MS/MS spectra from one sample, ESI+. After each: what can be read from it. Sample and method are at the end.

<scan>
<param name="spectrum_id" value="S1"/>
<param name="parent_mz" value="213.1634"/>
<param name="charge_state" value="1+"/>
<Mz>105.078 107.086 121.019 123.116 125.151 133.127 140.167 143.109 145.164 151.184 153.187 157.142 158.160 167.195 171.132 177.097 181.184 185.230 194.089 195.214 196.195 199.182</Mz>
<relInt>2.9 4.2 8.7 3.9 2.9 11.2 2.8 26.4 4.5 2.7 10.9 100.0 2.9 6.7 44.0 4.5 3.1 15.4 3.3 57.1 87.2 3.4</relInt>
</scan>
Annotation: Ion formula probably C16H21+. A better scan would help confirm this. Much of the strong signal is not assigned to this ion. Elutes at 66.2 min.

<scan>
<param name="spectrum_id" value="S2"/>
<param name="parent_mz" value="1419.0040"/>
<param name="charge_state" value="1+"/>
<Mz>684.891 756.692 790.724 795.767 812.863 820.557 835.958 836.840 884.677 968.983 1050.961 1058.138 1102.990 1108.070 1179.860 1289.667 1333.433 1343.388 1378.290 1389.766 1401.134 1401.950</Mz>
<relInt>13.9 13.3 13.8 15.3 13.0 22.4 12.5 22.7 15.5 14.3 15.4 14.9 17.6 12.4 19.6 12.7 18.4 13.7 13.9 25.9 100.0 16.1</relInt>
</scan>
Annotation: Ion formula probably C77H146NO17P2+. Much of the strong signal is not assigned to this ion. Elutes at 65.5 min.

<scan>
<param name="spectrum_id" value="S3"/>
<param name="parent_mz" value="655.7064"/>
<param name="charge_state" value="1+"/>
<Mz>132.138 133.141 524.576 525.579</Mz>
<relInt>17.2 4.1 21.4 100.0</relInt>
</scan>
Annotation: Likely inorganic or metal-containing ion. Elutes at 66.3 min.

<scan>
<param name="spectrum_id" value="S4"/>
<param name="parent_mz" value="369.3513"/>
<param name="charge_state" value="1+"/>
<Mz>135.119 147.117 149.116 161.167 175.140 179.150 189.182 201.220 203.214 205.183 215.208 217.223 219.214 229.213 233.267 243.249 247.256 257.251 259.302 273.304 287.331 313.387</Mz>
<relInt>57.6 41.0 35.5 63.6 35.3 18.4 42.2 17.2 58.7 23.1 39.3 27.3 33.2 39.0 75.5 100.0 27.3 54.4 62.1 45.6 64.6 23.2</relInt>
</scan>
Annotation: The ion is C27H45+. A better scan would help confirm this. Much of the strong signal is not assigned to this ion. Elutes at 66.7 min.

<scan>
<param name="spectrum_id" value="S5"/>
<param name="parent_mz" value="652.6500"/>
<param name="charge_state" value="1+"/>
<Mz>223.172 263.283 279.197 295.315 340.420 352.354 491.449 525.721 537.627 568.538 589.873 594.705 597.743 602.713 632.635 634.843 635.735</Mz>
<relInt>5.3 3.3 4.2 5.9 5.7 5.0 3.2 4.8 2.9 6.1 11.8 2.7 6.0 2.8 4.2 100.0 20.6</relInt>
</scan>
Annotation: Ion formula probably C42H84NO3+. The selected precursor is its M+2 isotope peak. Elutes at 65.5 min.

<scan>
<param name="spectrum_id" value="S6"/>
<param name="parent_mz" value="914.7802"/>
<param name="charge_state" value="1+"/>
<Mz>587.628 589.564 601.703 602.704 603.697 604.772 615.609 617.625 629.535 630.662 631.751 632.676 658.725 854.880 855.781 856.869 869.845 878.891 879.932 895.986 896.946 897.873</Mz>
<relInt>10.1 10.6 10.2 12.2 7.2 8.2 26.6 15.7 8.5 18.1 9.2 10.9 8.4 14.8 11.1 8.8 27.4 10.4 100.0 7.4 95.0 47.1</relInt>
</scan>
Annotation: Ion formula probably C57H104NO7+. Elutes at 65.5 min.

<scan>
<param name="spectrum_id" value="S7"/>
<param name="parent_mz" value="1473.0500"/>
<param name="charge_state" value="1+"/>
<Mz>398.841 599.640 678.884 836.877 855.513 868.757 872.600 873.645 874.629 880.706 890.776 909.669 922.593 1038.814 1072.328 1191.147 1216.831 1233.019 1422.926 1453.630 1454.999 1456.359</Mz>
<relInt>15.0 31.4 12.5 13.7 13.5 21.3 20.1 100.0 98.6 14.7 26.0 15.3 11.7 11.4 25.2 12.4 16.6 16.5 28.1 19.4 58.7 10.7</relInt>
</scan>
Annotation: Ion formula probably C81H152NO17P2+. Much of the strong signal is not assigned to this ion. Elutes at 66.7 min.

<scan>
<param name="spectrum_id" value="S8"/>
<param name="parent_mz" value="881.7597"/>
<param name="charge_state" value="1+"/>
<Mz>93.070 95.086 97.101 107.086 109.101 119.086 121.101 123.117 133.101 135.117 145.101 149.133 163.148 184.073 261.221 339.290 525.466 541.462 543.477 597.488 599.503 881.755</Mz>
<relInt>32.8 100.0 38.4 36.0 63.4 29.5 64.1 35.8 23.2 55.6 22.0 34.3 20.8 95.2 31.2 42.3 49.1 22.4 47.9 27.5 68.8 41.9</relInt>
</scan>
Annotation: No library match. No confident formula. Small ions: 163.148 C12H19+, 149.133 C11H17+, 145.101 C11H13+, 135.117 C10H15+, 133.101 C10H13+, 123.117 C9H15+, 121.101 C9H13+, 119.086 C9H11+, 109.101 C8H13+, 107.086 C8H11+, 97.101 C7H13+, 95.086 C7H11+, 93.070 C7H9+. Elutes at 66.6 min.

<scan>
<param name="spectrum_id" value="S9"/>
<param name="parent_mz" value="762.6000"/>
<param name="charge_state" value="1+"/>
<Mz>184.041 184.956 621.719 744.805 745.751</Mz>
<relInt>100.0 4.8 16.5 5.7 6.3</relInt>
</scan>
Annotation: Ion formula probably C42H85NO8P+. Elutes at 65.7 min.
Assigned peaks: 184.041: C11H6NO2+

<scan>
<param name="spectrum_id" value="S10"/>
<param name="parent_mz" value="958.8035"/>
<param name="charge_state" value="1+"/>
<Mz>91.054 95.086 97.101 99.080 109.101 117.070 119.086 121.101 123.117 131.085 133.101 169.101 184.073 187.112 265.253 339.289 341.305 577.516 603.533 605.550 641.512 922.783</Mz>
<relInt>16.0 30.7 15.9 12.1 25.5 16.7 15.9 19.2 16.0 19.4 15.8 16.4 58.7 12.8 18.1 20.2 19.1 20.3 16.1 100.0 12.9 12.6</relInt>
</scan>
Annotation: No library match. No confident formula. Losses from the precursor: 2 H2O to 922.783. Small ions: 133.101 C10H13+, 123.117 C9H15+, 121.101 C9H13+, 119.086 C9H11+, 117.070 C9H9+, 109.101 C8H13+, 97.101 C7H13+, 95.086 C7H11+, 91.054 C7H7+. Possible markers: 91.054 (benzyl or tropylium). Elutes at 65.9 min.

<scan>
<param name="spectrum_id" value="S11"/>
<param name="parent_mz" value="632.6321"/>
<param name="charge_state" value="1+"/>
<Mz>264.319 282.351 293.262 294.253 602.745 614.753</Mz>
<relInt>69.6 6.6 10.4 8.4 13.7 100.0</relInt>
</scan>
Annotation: The ion is C42H82NO2+. A better scan would help confirm this. Much of the strong signal is not assigned to this ion. Elutes at 66.5 min.

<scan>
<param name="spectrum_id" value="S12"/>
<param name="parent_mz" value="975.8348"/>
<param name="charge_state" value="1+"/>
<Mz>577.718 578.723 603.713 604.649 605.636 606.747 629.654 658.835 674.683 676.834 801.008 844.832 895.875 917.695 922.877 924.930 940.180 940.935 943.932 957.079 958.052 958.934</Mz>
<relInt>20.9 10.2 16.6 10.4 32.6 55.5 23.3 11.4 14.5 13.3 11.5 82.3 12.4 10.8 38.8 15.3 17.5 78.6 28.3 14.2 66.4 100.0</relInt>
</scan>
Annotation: Ion formula probably C59H111N2O8+. This ion alone may not settle the call. Elutes at 65.7 min.

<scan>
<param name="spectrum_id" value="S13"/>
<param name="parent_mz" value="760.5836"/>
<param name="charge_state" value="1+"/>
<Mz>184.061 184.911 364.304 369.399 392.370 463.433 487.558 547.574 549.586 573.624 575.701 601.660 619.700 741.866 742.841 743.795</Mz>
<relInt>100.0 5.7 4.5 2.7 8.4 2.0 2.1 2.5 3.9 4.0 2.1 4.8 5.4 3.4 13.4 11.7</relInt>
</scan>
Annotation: Tentatively the lipid PC 34:1 (C42H83NO8P, [M]+). Elutes at 66.0 min.
Assigned peaks: 364.304: C19H42NO5+ | 184.061: C8H10NO4+

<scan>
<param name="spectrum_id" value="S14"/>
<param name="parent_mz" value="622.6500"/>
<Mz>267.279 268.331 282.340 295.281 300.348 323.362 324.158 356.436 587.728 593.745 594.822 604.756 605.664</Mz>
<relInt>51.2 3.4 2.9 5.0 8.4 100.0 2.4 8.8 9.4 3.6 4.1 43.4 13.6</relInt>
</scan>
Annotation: Ion formula probably C41H84NO2+. A better scan would help confirm this. Elutes at 66.1 min.

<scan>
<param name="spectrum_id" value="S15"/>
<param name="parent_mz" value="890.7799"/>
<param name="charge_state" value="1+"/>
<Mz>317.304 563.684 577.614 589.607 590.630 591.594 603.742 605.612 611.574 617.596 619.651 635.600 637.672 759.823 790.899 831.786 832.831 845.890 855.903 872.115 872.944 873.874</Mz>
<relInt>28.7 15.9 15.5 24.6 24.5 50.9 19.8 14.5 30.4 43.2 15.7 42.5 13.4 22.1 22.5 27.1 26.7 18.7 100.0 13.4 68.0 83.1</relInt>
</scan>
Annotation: Ion formula probably C55H104NO7+. The call may need more than this one scan. Elutes at 66.0 min.

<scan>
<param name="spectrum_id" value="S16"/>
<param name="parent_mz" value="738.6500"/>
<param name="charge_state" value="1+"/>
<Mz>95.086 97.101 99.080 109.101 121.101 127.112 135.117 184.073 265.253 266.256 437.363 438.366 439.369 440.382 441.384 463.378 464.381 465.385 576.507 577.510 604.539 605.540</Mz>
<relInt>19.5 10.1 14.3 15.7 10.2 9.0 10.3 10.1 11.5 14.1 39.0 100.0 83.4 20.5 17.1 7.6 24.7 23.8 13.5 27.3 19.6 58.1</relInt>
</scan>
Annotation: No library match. No confident formula. Small ions: 135.117 C10H15+, 121.101 C9H13+, 109.101 C8H13+, 97.101 C7H13+, 95.086 C7H11+. Elutes at 66.5 min.

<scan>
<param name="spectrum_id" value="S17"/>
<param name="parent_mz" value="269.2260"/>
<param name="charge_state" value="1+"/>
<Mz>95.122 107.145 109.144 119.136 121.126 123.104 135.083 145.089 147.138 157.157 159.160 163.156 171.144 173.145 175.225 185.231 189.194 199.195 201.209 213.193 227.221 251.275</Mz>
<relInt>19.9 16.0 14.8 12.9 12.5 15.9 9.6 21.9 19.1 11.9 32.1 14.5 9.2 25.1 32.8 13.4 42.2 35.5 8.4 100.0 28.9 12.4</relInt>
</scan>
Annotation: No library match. No confident formula. Elutes at 66.0 min.

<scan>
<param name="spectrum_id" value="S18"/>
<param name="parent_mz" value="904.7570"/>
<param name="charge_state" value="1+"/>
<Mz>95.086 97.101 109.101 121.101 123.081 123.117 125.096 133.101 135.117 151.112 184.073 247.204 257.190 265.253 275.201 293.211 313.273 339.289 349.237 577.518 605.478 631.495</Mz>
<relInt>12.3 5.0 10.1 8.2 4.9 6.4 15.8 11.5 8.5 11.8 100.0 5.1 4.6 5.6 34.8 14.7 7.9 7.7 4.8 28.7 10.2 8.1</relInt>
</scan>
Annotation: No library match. No confident formula. Small ions: 133.101 C10H13+, 123.117 C9H15+, 121.101 C9H13+, 109.101 C8H13+, 95.086 C7H11+. Elutes at 65.7 min.

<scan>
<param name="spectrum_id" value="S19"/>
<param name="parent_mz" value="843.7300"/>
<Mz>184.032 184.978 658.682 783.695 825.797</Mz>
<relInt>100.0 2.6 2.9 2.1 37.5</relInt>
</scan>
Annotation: Tentatively the lipid SM 44:0;O3 (C49H101N2O7P, [M+H-H2O]+). Elutes at 66.8 min.

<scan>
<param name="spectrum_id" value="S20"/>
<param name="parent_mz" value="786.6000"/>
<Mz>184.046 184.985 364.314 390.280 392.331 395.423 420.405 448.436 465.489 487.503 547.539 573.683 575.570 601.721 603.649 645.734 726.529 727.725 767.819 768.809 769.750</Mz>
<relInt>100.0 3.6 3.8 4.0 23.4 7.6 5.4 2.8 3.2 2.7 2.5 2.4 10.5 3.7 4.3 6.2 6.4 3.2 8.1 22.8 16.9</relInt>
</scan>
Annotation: Ion formula probably C44H85NO8P+. Elutes at 66.6 min.

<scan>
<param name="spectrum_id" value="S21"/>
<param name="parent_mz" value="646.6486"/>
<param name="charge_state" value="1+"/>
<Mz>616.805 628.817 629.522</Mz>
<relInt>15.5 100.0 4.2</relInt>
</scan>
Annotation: The ion is C43H84NO2+. A better scan would help confirm this. Much of the strong signal is not assigned to this ion. Elutes at 66.4 min.

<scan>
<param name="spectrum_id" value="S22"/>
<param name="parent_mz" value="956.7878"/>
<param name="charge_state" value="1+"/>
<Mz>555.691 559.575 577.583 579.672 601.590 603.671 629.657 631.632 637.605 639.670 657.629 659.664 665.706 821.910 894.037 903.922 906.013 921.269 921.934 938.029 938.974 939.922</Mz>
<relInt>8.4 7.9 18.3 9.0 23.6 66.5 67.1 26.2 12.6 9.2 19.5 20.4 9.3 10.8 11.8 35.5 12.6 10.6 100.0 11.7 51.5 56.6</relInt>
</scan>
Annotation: Ion formula probably C57H107NNaO8+. This ion alone may not settle the call. Elutes at 65.6 min.

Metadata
Source: Mus musculus; MERS coronavirus
Acquired on: LTQ Orbitrap Velos
Sample metadata: treatment: icMERS-CoV MA1 infection, 5x10^4 pfu; strain: C57BL/6J-hDPP4; material: lung; time: day 2; dose: 5x10^4 pfu; method: lipidomics LC-MS/MS positive mode, LTQ Orbitrap Velos, HSS T3
Title: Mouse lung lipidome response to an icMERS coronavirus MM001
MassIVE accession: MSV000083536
